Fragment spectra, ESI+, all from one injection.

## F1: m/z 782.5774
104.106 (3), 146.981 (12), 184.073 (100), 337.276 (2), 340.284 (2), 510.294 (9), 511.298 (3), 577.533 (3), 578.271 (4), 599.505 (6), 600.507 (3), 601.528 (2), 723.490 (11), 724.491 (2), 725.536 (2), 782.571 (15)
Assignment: Fragment formulas: 723.490 C41H72O8P+, 599.505 C39H67O4+, 510.294 C27H45NO6P+. Best ion formula, uncertain: C44H81NO8P+. Class: Glycerophospholipids. (p = 0.58). tR 38.0 min.

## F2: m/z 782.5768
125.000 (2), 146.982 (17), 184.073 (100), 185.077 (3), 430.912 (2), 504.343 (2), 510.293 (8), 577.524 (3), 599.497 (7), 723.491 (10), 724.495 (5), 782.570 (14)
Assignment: A weak lead: PC 36:4, C44H80NO8P, [M+H]+. This scan alone may not settle the call. (p = 0.68). tR 38.2 min.

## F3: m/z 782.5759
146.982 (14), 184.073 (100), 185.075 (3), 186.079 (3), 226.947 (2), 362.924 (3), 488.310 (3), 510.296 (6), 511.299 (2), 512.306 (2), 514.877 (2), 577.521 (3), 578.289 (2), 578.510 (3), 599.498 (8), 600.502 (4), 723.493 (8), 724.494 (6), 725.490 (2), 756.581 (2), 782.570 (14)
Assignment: A weak lead: PC 36:4, C44H80NO8P, [M+H]+. This scan alone may not settle the call. (p = 0.67). tR 38.0 min.

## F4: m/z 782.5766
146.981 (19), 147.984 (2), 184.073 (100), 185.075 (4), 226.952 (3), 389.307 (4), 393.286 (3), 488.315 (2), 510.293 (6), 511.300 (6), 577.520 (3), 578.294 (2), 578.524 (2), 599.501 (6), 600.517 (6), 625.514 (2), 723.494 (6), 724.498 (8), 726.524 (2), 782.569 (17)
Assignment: Fragment formulas: 599.501 C39H67O4+, 510.293 C27H45NO6P+. Likely the lipid PC 36:4 (C44H80NO8P, [M+H]+). (p = 0.75). tR 38.2 min.

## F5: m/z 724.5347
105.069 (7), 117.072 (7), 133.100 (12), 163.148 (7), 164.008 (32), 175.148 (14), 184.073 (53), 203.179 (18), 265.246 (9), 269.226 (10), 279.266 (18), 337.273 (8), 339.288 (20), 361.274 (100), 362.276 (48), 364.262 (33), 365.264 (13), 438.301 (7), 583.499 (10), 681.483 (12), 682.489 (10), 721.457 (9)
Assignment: Precursor loses C3H6 to 682.489. Peaks explained: 361.274 C23H37O3+, 339.288 C21H39O3+, 279.266 C19H35O+, 203.179 C15H23+, 175.148 C13H19+, 164.008 C4H7NO4P+. Ion C41H75NO7P+, likely [M+H]+ of C41H74NO7P; structure open. Class: Glycerophospholipids. (p = 0.95). tR 38.2 min.

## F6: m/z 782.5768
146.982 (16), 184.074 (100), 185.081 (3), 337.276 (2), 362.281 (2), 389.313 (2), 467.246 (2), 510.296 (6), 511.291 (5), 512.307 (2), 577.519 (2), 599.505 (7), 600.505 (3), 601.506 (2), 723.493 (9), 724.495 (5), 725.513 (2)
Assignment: A weak lead: PC 36:4, C44H80NO8P, [M+H]+. This scan alone may not settle the call. (p = 0.67). tR 38.3 min.

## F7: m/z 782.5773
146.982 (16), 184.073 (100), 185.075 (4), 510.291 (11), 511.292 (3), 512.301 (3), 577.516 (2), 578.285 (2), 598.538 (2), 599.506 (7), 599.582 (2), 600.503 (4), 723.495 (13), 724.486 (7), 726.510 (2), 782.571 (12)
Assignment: Precursor loses C3H9N to 723.495. A weak lead: PC 36:4, C44H80NO8P, [M+H]+. This scan alone may not settle the call. (p = 0.66). tR 38.1 min.

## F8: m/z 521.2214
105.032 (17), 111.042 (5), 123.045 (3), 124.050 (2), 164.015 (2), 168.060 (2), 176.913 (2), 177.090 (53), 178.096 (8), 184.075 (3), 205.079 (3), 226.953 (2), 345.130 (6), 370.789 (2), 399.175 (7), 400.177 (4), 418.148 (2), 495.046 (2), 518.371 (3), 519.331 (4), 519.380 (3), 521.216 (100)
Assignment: Peaks explained: 177.090 C11H13O2+, 123.045 C7H7O2+. Best ion formula, uncertain: C28H34NaO8+. (p = 0.74). tR 37.8 min.

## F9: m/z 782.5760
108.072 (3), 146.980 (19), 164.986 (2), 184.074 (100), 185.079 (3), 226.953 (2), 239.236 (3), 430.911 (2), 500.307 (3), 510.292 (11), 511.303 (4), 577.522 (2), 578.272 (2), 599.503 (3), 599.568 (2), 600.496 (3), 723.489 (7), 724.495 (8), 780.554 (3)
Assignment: Fragment formulas: 724.495 C40H71NO8P+, 723.489 C41H72O8P+, 510.292 C27H45NO6P+. Likely the lipid PC 36:4 (C44H80NO8P, [M+H]+). (p = 0.75). tR 38.1 min.

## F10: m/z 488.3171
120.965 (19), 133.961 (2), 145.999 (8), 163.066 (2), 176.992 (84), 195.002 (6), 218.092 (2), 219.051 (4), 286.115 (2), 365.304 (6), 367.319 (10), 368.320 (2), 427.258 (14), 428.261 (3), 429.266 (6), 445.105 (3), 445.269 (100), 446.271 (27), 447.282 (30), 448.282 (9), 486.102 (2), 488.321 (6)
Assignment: A weak lead: LPE O-18:1, C23H48NO6P, [M+Na]+. (p = 0.69). tR 38.2 min.

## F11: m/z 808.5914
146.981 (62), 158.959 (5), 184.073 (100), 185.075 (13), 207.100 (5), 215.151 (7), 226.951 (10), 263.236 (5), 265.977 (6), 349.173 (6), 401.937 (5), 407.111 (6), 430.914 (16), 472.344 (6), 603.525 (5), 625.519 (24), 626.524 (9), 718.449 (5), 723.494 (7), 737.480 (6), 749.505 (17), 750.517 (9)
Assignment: Fragment formulas: 749.505 C43H74O8P+, 723.494 C41H72O8P+, 263.236 C18H31O+, 207.100 C12H15O3+, 184.073 C5H15NO4P+. Ion C46H83NO8P+, likely [M+H]+ of C46H82NO8P; structure open. Class: Glycerophospholipids. (p = 0.75). tR 37.8 min.

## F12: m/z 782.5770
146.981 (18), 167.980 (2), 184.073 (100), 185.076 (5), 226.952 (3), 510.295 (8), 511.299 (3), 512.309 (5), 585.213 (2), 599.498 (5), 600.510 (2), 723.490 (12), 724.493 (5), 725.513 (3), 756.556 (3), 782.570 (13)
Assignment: A weak lead: PC 36:4, C44H80NO8P, [M+H]+. This scan alone may not settle the call. (p = 0.58). tR 38.0 min.

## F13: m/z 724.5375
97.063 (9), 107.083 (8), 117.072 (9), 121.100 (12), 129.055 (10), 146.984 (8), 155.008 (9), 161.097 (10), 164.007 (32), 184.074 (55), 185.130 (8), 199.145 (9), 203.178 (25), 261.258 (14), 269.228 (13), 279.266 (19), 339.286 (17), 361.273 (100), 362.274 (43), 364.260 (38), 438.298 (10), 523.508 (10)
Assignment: Fragments: 361.273 C23H37O3+, 339.286 C21H39O3+, 279.266 C19H35O+, 269.228 C20H29+, 261.258 C19H33+, 203.178 C15H23+. Ion C41H75NO7P+, likely [M+H]+ of C41H74NO7P; structure open. Class: Glycerophospholipids. (p = 0.94). tR 37.9 min.

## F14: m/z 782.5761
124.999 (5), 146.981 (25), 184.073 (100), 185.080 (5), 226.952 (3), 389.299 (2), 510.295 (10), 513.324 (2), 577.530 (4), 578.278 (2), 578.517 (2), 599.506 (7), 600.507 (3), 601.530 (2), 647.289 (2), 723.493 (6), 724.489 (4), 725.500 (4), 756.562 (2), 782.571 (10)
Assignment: A weak lead: PC 36:4, C44H80NO8P, [M+H]+. This scan alone may not settle the call. (p = 0.66). tR 38.0 min.

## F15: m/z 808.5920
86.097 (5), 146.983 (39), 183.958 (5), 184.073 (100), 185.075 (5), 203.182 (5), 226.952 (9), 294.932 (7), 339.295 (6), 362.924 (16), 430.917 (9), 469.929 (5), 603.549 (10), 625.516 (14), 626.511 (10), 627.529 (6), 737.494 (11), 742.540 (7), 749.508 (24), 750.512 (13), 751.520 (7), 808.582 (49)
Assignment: Main product ions: 750.512 C42H73NO8P+, 749.508 C43H74O8P+, 184.073 C5H15NO4P+, 146.983 C4H4O4P+. Best ion formula, uncertain: C46H83NO8P+. Class: Glycerophospholipids. (p = 0.75). tR 37.9 min.

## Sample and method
Source: Homo sapiens
Mass spectrometer: maXis
Method: maXis instrument, HPLC
Material: sputum
Clinical group: cystic fibrosis
Project: CF sputum HPLC CF v non-CF maxis
